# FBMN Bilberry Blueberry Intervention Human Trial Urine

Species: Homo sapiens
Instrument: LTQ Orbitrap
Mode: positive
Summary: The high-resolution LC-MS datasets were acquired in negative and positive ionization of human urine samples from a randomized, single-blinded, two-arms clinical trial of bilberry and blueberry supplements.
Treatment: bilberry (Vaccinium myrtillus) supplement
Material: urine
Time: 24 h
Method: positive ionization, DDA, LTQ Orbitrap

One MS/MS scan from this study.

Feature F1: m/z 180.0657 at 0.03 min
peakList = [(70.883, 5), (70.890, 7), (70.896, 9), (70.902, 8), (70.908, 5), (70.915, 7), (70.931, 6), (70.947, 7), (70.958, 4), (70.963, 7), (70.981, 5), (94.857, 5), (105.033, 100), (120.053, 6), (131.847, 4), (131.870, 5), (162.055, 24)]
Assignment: [M+H]+ of C9H9NO3; best candidate, uncertain: Hippuric acid, O=C(O)CNC(=O)c1ccccc1. A better scan would help confirm this. (p = 0.70).
Possible structures for C9H9NO3 [M+H]+ (probability): Hippuric acid, O=C(O)CNC(=O)c1ccccc1 (0.70); not listed (0.30)
Peaks: 162.055 C9H8NO2+ (H2O lost); 105.033 C7H5O+ (C2H5NO2 lost)
